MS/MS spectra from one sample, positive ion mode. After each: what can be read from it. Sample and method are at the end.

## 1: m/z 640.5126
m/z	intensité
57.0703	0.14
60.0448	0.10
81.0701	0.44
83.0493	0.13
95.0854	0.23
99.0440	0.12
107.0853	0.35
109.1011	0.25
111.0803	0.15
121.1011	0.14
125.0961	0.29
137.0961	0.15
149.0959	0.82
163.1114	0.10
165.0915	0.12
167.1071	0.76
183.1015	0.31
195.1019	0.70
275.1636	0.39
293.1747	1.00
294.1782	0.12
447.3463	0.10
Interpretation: Ion formula probably C35H71NNaO7+. Another ion of the same compound would help confirm this. Retention time: 380 s.
Peak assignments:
m/z 57.0703 C4H9+
m/z 60.0448 C2H6NO+
m/z 81.0701 C6H9+
m/z 83.0493 C5H7O+
m/z 95.0854 C7H11+
m/z 99.0440 C5H7O2+
m/z 107.0853 C8H11+
m/z 109.1011 C8H13+
m/z 111.0803 C7H11O+
m/z 121.1011 C9H13+
m/z 125.0961 C8H13O+
m/z 137.0961 C9H13O+
m/z 149.0959 C10H13O+
m/z 163.1114 C11H15O+
m/z 165.0915 C10H13O2+
m/z 167.1071 C10H15O2+
m/z 183.1015 C10H15O3+
m/z 195.1019 C11H15O3+
m/z 293.1747 C17H25O4+

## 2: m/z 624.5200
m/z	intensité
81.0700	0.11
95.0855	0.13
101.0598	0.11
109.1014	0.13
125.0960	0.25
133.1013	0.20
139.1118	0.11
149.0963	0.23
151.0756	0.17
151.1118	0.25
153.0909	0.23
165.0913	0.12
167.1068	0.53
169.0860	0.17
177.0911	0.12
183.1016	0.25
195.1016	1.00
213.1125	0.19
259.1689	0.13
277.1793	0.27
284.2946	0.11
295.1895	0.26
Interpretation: Ion formula probably C37H70NO6+. Retention time: 389 s.
Peak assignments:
m/z 81.0700 C6H9+
m/z 95.0855 C7H11+
m/z 101.0598 C5H9O2+
m/z 109.1014 C8H13+
m/z 125.0960 C8H13O+
m/z 133.1013 C10H13+
m/z 139.1118 C9H15O+
m/z 149.0963 C10H13O+
m/z 151.0756 C9H11O2+
m/z 151.1118 C10H15O+
m/z 153.0909 C9H13O2+
m/z 165.0913 C10H13O2+
m/z 167.1068 C10H15O2+
m/z 169.0860 C9H13O3+
m/z 177.0911 C11H13O2+
m/z 183.1016 C10H15O3+
m/z 195.1016 C11H15O3+
m/z 213.1125 C11H17O4+
m/z 259.1689 C17H23O2+
m/z 277.1793 C17H25O3+
m/z 284.2946 C18H38NO+
m/z 295.1895 C17H27O4+

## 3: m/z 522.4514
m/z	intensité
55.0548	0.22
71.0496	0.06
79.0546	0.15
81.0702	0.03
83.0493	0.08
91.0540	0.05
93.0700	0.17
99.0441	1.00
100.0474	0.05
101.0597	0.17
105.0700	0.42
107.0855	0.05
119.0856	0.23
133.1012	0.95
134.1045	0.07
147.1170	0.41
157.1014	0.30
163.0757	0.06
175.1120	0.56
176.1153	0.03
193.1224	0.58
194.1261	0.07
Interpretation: Formula candidates: C32H60NO4+ (92% of fragment height). Under C32H60NO4+: fragment formulas: 193.1224 C12H17O2+, 175.1120 C12H15O+, 163.0757 C10H11O2+, 157.1014 C12H13+, 147.1170 C11H15+, 133.1012 C10H13+, 119.0856 C9H11+, 107.0855 C8H11+, 105.0700 C8H9+, 101.0597 C5H9O2+, 99.0441 C5H7O2+, 93.0700 C7H9+, 91.0540 C7H7+, 83.0493 C5H7O+, 79.0546 C6H7+, 71.0496 C4H7O+, 55.0548 C4H7+. Retention time: 387 s.

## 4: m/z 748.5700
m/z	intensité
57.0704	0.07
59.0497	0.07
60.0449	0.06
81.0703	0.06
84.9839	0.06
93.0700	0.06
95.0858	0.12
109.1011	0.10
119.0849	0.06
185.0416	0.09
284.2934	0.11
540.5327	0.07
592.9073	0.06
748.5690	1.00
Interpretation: Tentatively the lipid HexCer 36:2;O2 (C42H79NO8, [M+Na]+). Another ion of the same compound would help confirm this. Retention time: 383 s.
Peak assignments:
m/z 57.0704 C4H9+
m/z 59.0497 C3H7O+
m/z 60.0449 C2H6NO+
m/z 81.0703 C6H9+
m/z 93.0700 C7H9+
m/z 95.0858 C7H11+
m/z 109.1011 C8H13+
m/z 119.0849 C9H11+
m/z 185.0416 C6H10NaO5+
m/z 284.2934 C18H38NO+
m/z 540.5327 C34H70NO3+
m/z 748.5690 precursor

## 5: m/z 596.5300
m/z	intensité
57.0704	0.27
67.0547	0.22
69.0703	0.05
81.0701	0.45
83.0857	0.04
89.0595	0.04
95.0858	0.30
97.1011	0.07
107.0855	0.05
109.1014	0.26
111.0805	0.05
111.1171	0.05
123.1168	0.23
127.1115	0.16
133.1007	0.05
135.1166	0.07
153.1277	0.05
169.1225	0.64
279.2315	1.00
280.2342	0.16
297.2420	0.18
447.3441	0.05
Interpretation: C36H70NO5+; most likely C36H66O5 as [M+NH4]+. No structure assigned. Retention time: 385 s.
Peak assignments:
m/z 57.0704 C4H9+
m/z 67.0547 C5H7+
m/z 69.0703 C5H9+
m/z 81.0701 C6H9+
m/z 83.0857 C6H11+
m/z 95.0858 C7H11+
m/z 97.1011 C7H13+
m/z 107.0855 C8H11+
m/z 109.1014 C8H13+
m/z 111.0805 C7H11O+
m/z 111.1171 C8H15+
m/z 123.1168 C9H15+
m/z 127.1115 C8H15O+
m/z 133.1007 C10H13+
m/z 135.1166 C10H15+
m/z 153.1277 C10H17O+
m/z 169.1225 C10H17O2+
m/z 279.2315 C18H31O2+
m/z 297.2420 C18H33O3+

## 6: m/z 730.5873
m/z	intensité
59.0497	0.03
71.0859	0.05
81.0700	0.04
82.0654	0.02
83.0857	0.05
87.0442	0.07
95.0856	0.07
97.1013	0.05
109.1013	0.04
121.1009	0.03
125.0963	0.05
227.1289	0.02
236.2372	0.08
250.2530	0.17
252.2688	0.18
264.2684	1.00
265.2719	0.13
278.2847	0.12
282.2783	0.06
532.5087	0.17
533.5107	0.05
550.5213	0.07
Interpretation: Formula candidates: C41H80NO9+ (94% of fragment height). Fragments with one fitting formula: 95.0856 C7H11+, 87.0442 C4H7O2+, 83.0857 C6H11+, 71.0859 C5H11+. Retention time: 378 s.

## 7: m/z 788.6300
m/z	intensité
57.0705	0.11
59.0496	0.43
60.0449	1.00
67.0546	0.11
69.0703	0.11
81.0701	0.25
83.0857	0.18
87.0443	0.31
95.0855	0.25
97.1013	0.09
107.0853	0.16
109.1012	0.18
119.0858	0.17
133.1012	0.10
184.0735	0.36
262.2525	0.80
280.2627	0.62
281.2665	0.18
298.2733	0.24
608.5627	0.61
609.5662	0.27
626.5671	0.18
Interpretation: Fragments with one fitting formula: 133.1012 C10H13+, 119.0858 C9H11+, 109.1012 C8H13+, 107.0853 C8H11+, 97.1013 C7H13+, 95.0855 C7H11+, 87.0443 C4H7O2+, 83.0857 C6H11+, 81.0701 C6H9+, 69.0703 C5H9+, 67.0546 C5H7+, 60.0449 C2H6NO+, 59.0496 C3H7O+, 57.0705 C4H9+. Retention time: 385 s.

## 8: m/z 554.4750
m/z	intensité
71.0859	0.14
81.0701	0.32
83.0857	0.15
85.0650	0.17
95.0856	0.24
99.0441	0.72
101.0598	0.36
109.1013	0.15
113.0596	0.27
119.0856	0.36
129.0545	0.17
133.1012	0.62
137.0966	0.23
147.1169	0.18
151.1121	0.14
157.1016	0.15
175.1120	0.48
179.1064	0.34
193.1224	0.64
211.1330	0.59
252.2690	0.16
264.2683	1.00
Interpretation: Formula candidates: C33H64NO5+ (100% of fragment height). Fragments with one fitting formula: 157.1016 C12H13+, 147.1169 C11H15+, 137.0966 C9H13O+, 133.1012 C10H13+, 119.0856 C9H11+, 109.1013 C8H13+, 95.0856 C7H11+, 83.0857 C6H11+, 81.0701 C6H9+, 71.0859 C5H11+. Retention time: 385 s.

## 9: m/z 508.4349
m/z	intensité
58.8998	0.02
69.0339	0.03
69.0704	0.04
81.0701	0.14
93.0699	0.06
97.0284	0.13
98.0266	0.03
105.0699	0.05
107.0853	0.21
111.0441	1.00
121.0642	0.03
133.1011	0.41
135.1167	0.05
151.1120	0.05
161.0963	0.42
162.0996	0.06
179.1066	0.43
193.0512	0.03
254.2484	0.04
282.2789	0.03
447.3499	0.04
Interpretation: C31H58NO4+; most likely C31H54O4 as [M+NH4]+. No structure assigned. Retention time: 380 s.
Peak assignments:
m/z 69.0704 C5H9+
m/z 81.0701 C6H9+
m/z 93.0699 C7H9+
m/z 97.0284 C5H5O2+
m/z 105.0699 C8H9+
m/z 107.0853 C8H11+
m/z 111.0441 C6H7O2+
m/z 133.1011 C10H13+
m/z 135.1167 C10H15+
m/z 151.1120 C10H15O+
m/z 161.0963 C11H13O+
m/z 179.1066 C11H15O2+
m/z 254.2484 C16H32NO+

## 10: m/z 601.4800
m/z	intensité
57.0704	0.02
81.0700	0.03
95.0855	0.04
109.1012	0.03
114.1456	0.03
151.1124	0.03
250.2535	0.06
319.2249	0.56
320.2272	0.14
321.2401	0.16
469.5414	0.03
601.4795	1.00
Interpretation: C36H66NaO5+; most likely C36H66O5 as [M+Na]+. No structure assigned. Another ion of the same compound would help confirm this. Retention time: 388 s.
Peak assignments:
m/z 81.0700 C6H9+
m/z 95.0855 C7H11+
m/z 109.1012 C8H13+
m/z 151.1124 C10H15O+
m/z 319.2249 C18H32NaO3+
m/z 321.2401 C18H34NaO3+
m/z 601.4795 precursor

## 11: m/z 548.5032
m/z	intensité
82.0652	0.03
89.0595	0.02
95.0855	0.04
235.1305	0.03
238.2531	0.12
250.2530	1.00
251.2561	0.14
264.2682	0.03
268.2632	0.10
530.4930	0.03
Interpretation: Tentatively the lipid Cer 35:3;O2 (C35H65NO3, [M+H]+). Retention time: 379 s.
Peak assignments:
m/z 238.2531 C16H32N+
m/z 250.2530 C17H32N+
m/z 268.2632 C17H34NO+

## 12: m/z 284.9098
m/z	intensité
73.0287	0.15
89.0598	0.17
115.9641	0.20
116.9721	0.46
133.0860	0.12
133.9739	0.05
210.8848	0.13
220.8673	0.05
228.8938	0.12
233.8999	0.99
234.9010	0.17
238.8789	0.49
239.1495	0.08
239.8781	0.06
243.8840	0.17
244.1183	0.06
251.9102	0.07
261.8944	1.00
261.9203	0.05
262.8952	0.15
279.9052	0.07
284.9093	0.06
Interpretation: Likely inorganic or metal-containing ion. Retention time: 383 s.

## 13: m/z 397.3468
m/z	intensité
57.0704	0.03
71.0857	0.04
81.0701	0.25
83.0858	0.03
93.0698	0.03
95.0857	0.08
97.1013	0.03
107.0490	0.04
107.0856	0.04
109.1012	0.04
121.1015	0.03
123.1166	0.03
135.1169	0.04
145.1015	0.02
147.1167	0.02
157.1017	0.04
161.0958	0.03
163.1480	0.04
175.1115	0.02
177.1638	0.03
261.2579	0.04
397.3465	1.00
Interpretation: C28H45O+; most likely C28H44O as [M+H]+. No structure assigned. Retention time: 388 s.
Structure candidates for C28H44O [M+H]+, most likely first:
campesta-3,5-dien-7-one, CC(C)C(C)CCC(C)C1CCC2C3C(=O)C=C4C=CCCC4(C)C3CCC12C: 0.10
something else: 0.90
Peak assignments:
m/z 57.0704 C4H9+
m/z 71.0857 C5H11+
m/z 81.0701 C6H9+
m/z 83.0858 C6H11+
m/z 93.0698 C7H9+
m/z 95.0857 C7H11+
m/z 97.1013 C7H13+
m/z 107.0490 C7H7O+
m/z 107.0856 C8H11+
m/z 109.1012 C8H13+
m/z 121.1015 C9H13+
m/z 123.1166 C9H15+
m/z 135.1169 C10H15+
m/z 145.1015 C11H13+
m/z 147.1167 C11H15+
m/z 157.1017 C12H13+
m/z 161.0958 C11H13O+
m/z 163.1480 C12H19+
m/z 175.1115 C12H15O+
m/z 177.1638 C13H21+
m/z 261.2579 C19H33+ loss of C9H12O
m/z 397.3465 precursor

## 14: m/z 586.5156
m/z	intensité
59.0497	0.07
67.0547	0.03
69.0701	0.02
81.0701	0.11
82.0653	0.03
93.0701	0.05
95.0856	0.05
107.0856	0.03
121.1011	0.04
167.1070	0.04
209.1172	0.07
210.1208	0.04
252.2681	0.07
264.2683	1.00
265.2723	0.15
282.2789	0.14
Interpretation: Tentatively the lipid Cer 38:5;O2 (C38H67NO3, [M+H]+). Retention time: 379 s.
Peak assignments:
m/z 59.0497 C3H7O+
m/z 81.0701 C6H9+
m/z 93.0701 C7H9+
m/z 95.0856 C7H11+
m/z 209.1172 C12H17O3+
m/z 252.2681 C17H34N+
m/z 264.2683 C18H34N+
m/z 282.2789 C18H36NO+

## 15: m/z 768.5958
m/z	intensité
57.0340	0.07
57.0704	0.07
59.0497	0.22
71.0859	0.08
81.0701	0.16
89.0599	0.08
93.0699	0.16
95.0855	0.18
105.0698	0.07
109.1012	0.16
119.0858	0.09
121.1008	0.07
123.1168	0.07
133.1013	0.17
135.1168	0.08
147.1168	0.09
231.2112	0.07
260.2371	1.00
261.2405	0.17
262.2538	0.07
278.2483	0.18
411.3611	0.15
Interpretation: Tentatively the lipid HexCer 38:3;O3 (C44H81NO9, [M+H]+). This scan alone may not settle the call. Retention time: 379 s.
Peak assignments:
m/z 57.0340 C3H5O+
m/z 57.0704 C4H9+
m/z 59.0497 C3H7O+
m/z 71.0859 C5H11+
m/z 81.0701 C6H9+
m/z 93.0699 C7H9+
m/z 95.0855 C7H11+
m/z 105.0698 C8H9+
m/z 109.1012 C8H13+
m/z 119.0858 C9H11+
m/z 121.1008 C9H13+
m/z 123.1168 C9H15+
m/z 133.1013 C10H13+
m/z 135.1168 C10H15+
m/z 147.1168 C11H15+
m/z 231.2112 C17H27+
m/z 260.2371 C18H30N+
m/z 262.2538 C18H32N+
m/z 278.2483 C18H32NO+
m/z 411.3611 C29H47O+

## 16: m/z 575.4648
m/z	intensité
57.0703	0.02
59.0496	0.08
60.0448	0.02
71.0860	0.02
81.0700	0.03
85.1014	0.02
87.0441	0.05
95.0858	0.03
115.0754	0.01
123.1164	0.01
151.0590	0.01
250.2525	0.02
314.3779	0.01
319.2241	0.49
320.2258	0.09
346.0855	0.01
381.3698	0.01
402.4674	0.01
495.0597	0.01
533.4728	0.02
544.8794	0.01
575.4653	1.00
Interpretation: C34H64NaO5+; most likely C34H64O5 as [M+Na]+. No structure assigned. Another ion of the same compound would help confirm this. Retention time: 385 s.
Peak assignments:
m/z 57.0703 C4H9+
m/z 59.0496 C3H7O+
m/z 81.0700 C6H9+
m/z 87.0441 C4H7O2+
m/z 95.0858 C7H11+
m/z 319.2241 C18H32NaO3+
m/z 575.4653 precursor

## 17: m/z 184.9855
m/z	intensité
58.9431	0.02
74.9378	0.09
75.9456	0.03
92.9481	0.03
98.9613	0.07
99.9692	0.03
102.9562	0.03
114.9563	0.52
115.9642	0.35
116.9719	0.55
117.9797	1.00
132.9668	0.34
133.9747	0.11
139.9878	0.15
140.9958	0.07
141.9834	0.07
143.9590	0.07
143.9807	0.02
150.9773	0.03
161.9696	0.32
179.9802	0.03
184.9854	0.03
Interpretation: Likely inorganic or metal-containing ion. Retention time: 390 s.

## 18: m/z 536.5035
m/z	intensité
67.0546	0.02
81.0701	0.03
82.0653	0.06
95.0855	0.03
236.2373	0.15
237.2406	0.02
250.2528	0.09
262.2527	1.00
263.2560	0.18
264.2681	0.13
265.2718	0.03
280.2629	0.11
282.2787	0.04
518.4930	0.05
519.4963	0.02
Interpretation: Tentatively the lipid Cer 34:2;O2 (C34H65NO3, [M+H]+). Retention time: 388 s.
Peak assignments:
m/z 82.0653 C5H8N+
m/z 236.2373 C16H30N+
m/z 250.2528 C17H32N+
m/z 262.2527 C18H32N+
m/z 264.2681 C18H34N+
m/z 280.2629 C18H34NO+
m/z 282.2787 C18H36NO+
m/z 518.4930 C34H64NO2+ loss of H2O

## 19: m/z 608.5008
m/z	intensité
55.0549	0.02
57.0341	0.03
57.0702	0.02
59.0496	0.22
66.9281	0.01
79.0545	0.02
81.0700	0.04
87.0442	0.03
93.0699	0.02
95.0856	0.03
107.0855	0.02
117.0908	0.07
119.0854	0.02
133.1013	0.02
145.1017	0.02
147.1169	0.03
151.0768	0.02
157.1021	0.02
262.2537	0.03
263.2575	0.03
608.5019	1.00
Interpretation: Probably Cer 38:5;O2, C38H67NO3, as [M+Na]+. Another ion of the same compound would help confirm this. Retention time: 384 s.
Peak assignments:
m/z 55.0549 C4H7+
m/z 57.0341 C3H5O+
m/z 57.0702 C4H9+
m/z 59.0496 C3H7O+
m/z 79.0545 C6H7+
m/z 81.0700 C6H9+
m/z 87.0442 C4H7O2+
m/z 93.0699 C7H9+
m/z 95.0856 C7H11+
m/z 107.0855 C8H11+
m/z 117.0908 C6H13O2+
m/z 119.0854 C9H11+
m/z 133.1013 C10H13+
m/z 145.1017 C11H13+
m/z 147.1169 C11H15+
m/z 157.1021 C12H13+
m/z 262.2537 C18H32N+
m/z 608.5019 precursor

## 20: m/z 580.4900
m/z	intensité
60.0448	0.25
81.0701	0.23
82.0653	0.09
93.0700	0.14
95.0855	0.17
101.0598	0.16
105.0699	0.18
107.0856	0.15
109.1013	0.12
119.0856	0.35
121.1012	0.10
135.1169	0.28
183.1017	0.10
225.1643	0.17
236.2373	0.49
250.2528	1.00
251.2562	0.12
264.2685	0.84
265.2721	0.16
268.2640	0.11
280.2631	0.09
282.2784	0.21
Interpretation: Formula candidates: C35H66NO5+ (92% of fragment height). Fragments with one fitting formula: 135.1169 C10H15+, 121.1012 C9H13+, 119.0856 C9H11+, 109.1013 C8H13+, 107.0856 C8H11+, 105.0699 C8H9+, 95.0855 C7H11+, 93.0700 C7H9+, 82.0653 C5H8N+, 81.0701 C6H9+, 60.0448 C2H6NO+. Retention time: 378 s.

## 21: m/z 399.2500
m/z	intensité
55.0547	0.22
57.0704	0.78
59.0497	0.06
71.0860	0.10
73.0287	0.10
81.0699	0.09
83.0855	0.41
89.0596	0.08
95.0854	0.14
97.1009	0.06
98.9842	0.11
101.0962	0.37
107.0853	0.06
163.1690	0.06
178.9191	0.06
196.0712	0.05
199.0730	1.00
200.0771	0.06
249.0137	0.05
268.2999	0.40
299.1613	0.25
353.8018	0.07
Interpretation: Likely Tri(butoxyethyl)phosphate, CCCCOCCOP(=O)(OCCOCCCC)OCCOCCCC (C18H39O7P, [M+H]+). Retention time: 386 s.
Structure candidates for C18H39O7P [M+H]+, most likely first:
Tri(butoxyethyl)phosphate, CCCCOCCOP(=O)(OCCOCCCC)OCCOCCCC: 0.81
something else: 0.19
Peak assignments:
m/z 55.0547 C4H7+
m/z 57.0704 C4H9+
m/z 59.0497 C3H7O+
m/z 71.0860 C5H11+
m/z 73.0287 C3H5O2+
m/z 81.0699 C6H9+
m/z 83.0855 C6H11+
m/z 89.0596 C4H9O2+
m/z 95.0854 C7H11+
m/z 97.1009 C7H13+
m/z 98.9842 H4O4P+
m/z 101.0962 C6H13O+
m/z 107.0853 C8H11+
m/z 199.0730 C6H16O5P+
m/z 299.1613 C12H28O6P+ loss of C6H12O

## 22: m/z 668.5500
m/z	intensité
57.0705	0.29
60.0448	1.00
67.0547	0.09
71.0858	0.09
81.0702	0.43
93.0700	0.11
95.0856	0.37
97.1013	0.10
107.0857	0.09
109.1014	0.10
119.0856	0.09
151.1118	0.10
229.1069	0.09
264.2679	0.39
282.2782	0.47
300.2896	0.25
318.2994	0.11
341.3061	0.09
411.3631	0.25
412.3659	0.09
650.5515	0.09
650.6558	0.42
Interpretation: Ion formula probably C39H74NO7+. This scan alone may not settle the call. Retention time: 382 s.
Peak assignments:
m/z 57.0705 C4H9+
m/z 67.0547 C5H7+
m/z 71.0858 C5H11+
m/z 81.0702 C6H9+
m/z 93.0700 C7H9+
m/z 95.0856 C7H11+
m/z 97.1013 C7H13+
m/z 107.0857 C8H11+
m/z 109.1014 C8H13+
m/z 119.0856 C9H11+
m/z 151.1118 C10H15O+
m/z 229.1069 C11H17O5+
m/z 264.2679 C18H34N+
m/z 282.2782 C18H36NO+
m/z 300.2896 C18H38NO2+
m/z 318.2994 C18H40NO3+
m/z 341.3061 C21H41O3+

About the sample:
Organism or sample type: Homo sapiens
Instrument: Q Exactive
Time: day 4
Material: feces
Extract: ethanol-water (9:1)
Method: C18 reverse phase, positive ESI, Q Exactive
